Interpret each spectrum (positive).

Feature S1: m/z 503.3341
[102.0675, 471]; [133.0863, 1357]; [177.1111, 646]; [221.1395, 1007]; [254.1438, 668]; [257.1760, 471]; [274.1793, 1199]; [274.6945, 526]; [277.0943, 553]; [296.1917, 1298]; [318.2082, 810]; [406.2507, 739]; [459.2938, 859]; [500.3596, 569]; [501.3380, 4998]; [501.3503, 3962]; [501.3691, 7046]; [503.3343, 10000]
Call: Best ion formula, uncertain: C30H47O6+. This spectrum alone may not be enough to confirm it. Elutes at 6.9 min.

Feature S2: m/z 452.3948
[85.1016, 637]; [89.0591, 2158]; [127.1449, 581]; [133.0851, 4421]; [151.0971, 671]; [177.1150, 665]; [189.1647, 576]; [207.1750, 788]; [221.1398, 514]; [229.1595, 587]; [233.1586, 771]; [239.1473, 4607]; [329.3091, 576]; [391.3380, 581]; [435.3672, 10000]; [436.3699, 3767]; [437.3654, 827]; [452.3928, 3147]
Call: Tentatively CCCCCCCCCCCCCCOCCOCCOCCOCCOCCO or a related isomer (C24H50O6, [M+NH4]+). Class: Organooxygen compounds. Estimated probability 0.51. Elutes at 7.2 min.
Structure candidates for C24H50O6 [M+NH4]+, most likely first: CCCCCCCCCCCCCCOCCOCCOCCOCCOCCO (36%); other (64%)
Assigned peaks: 85.1016: C6H13+; 151.0971: C6H15O4+; 189.1647: C14H21+; 207.1750: C14H23O+; 435.3672: C24H51O6+ loss of NH3; 452.3928: C24H54NO6+ precursor

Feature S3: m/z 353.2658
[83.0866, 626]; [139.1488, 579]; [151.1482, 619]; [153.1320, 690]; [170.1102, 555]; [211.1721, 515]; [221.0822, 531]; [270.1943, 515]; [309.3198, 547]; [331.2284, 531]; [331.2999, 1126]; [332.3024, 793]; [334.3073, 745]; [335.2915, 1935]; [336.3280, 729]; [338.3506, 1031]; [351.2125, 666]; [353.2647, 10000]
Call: The ion is C19H38NaO4+. Another ion of the same compound would help confirm this. Elutes at 7.4 min.

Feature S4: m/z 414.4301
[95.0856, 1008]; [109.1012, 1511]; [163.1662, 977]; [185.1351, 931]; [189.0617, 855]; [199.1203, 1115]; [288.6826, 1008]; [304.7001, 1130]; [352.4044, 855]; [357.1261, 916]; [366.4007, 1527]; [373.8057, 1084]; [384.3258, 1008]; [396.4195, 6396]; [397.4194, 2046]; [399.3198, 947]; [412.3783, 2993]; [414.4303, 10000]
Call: Best ion formula, uncertain: C26H56NO2+. Elutes at 7.7 min.

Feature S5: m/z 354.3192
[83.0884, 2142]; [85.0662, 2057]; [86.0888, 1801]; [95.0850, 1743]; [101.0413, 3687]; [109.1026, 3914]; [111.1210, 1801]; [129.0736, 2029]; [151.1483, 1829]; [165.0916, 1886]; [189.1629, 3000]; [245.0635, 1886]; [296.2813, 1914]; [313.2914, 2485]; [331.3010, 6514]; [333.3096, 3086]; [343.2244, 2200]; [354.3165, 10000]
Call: Small ions: 151.1483 C11H19+, 95.0850 C7H11+. Elutes at 7.7 min.

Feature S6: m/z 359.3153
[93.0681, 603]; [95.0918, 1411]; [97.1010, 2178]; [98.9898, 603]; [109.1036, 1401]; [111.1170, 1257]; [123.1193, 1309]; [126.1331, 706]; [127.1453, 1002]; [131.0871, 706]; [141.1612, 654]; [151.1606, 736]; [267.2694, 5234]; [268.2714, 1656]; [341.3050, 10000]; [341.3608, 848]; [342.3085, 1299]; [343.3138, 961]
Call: Likely the lipid MG 18:0 (C21H42O4, [M+H]+). Estimated probability 0.74. Elutes at 8.1 min.
Assigned peaks: 97.1010: C7H13+; 111.1170: C8H15+; 267.2694: C18H35O+ loss of C3H8O3; 341.3050: C21H41O3+ loss of H2O

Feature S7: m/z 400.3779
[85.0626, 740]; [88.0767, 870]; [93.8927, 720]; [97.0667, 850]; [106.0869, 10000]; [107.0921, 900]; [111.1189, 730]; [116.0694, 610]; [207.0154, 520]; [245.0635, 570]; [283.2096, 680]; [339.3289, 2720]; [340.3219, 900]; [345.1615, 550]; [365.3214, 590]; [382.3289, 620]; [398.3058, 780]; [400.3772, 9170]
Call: Best ion formula, uncertain: C24H50NO3+. Estimated probability 0.81. Elutes at 8.2 min.
Assigned peaks: 88.0767: C4H10NO+; 106.0869: C4H12NO2+; 340.3219: C21H42NO2+ loss of C3H8O; 400.3772: C24H50NO3+ precursor

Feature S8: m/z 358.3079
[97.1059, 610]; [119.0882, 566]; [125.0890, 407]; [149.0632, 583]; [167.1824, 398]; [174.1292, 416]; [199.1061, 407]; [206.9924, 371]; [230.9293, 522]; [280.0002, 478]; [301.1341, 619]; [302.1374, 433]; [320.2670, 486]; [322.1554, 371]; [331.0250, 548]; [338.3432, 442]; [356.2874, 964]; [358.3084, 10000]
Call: Best ion formula, uncertain: C22H41NNaO+. Another ion of the same compound would help confirm this. Elutes at 8.2 min.

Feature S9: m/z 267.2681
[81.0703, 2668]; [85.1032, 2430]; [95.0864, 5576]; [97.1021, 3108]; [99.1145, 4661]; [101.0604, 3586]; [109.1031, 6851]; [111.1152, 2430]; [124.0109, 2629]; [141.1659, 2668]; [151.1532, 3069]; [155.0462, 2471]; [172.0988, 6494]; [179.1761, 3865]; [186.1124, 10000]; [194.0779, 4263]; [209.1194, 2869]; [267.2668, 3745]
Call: The ion is C18H35O+. Much of the strong signal is not assigned to this ion. Elutes at 8.5 min.

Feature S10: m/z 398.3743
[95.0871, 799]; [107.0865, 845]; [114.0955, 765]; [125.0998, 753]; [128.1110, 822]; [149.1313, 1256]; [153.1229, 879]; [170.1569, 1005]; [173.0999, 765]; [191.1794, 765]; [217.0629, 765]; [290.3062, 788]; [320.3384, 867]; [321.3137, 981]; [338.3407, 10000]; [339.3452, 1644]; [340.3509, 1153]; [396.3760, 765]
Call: Small ions: 107.0865 C8H11+. Candidate ion formulas, none certain: C23H48N3O2+ (36% of fragment height). Elutes at 8.8 min.

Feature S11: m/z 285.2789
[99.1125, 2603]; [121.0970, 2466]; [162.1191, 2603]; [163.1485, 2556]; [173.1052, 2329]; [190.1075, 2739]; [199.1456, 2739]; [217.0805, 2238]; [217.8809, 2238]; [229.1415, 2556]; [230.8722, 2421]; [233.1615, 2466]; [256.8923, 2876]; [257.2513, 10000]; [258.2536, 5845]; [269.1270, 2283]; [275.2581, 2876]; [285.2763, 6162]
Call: Unassigned. Elutes at 9.1 min.

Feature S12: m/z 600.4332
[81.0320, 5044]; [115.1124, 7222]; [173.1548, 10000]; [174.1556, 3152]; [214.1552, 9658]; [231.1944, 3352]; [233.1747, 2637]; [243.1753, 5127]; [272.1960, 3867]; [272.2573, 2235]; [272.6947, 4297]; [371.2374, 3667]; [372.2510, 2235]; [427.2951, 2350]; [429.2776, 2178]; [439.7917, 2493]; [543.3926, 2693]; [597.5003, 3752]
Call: Small ions: 115.1124 C7H15O+. Elutes at 9.1 min.

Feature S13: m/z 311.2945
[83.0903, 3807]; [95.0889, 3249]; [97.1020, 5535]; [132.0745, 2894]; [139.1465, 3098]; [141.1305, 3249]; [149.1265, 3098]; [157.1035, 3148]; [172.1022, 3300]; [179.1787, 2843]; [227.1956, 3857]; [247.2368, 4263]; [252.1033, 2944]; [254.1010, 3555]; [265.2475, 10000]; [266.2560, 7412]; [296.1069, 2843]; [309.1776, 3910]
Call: The ion is C20H39O2+. Much of the strong signal is not assigned to this ion. Elutes at 9.1 min.

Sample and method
Organism: Homo sapiens
Acquired on: maXis
Preparation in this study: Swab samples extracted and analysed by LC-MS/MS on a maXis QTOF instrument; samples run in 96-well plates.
Material: skin of right hand
Study: Amazon skin and environmental samples
Accession: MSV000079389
